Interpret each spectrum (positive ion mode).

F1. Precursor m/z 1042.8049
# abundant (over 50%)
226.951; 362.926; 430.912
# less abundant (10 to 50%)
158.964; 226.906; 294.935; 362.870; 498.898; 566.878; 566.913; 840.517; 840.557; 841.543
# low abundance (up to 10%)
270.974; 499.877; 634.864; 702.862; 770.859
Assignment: Probably not a sample metabolite as such: salt cluster ion, C15H13O28F3Na15+. It comes off at 12.0 min.

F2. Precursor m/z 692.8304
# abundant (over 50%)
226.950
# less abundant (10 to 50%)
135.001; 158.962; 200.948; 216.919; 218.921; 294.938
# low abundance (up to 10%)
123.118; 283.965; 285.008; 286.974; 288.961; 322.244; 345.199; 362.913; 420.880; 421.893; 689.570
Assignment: Likely inorganic or metal-containing ion. It comes off at 12.1 min.

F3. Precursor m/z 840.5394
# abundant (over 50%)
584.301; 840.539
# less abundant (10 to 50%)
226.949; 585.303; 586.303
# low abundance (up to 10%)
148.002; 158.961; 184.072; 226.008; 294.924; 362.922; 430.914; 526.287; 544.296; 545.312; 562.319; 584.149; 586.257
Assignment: Tentative composition C45H79NO11P+. Another ion of the same compound would help confirm this. It comes off at 12.2 min.

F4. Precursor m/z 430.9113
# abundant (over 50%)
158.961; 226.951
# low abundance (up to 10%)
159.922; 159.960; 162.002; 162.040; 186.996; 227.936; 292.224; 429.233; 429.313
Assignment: Likely inorganic or metal-containing ion. It comes off at 11.9 min.

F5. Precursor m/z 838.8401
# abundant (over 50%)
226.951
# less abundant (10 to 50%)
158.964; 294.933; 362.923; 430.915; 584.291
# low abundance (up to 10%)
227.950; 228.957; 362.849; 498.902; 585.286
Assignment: Probably not a sample metabolite as such: salt cluster ion, C12H8O20F6Na11+. It comes off at 12.3 min.

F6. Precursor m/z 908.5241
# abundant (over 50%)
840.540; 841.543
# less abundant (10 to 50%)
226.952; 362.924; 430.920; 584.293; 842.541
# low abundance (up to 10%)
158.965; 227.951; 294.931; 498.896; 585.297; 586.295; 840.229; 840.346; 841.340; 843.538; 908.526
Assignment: Tentative composition C47H81NaO13P+. The selected precursor is its M+1 isotope peak. It comes off at 12.2 min.

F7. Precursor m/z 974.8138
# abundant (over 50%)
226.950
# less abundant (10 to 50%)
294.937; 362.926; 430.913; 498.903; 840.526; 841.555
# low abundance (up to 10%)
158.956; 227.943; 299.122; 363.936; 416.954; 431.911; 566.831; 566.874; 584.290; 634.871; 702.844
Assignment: Tentative composition C63H108NO6+. This scan alone may not settle the call. Much of the strong signal is not assigned to this ion. It comes off at 12.0 min.

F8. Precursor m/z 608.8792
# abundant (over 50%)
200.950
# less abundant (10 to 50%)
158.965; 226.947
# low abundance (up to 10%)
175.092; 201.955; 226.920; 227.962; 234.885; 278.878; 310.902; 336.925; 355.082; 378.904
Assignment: Likely inorganic or metal-containing ion. It comes off at 12.3 min.

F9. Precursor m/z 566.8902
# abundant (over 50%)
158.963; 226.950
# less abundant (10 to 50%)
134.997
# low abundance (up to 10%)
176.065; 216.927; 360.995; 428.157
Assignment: Likely inorganic or metal-containing ion. It comes off at 12.1 min.

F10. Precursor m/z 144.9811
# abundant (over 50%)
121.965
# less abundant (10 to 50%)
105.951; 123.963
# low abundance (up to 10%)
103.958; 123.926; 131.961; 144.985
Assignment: Likely inorganic or metal-containing ion. It comes off at 12.2 min.

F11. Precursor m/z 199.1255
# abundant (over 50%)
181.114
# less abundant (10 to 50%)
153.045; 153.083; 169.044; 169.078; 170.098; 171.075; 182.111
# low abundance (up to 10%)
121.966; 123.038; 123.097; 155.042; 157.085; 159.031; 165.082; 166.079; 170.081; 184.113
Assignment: Mass differences fit H2O to 181.114, C2H6O to 153.083. Formula: undetermined. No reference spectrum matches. It comes off at 12.2 min.

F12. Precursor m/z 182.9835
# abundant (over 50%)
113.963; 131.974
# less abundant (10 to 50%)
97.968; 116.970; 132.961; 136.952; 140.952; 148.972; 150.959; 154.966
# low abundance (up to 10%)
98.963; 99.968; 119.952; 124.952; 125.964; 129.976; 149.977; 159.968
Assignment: Likely inorganic or metal-containing ion. It comes off at 12.5 min.

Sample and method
Source given for the study: animalia
Acquired on: maXis
Preparation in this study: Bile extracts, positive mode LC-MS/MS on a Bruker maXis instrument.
Method: positive mode LC-MS/MS, maXis
Material: bile
Title: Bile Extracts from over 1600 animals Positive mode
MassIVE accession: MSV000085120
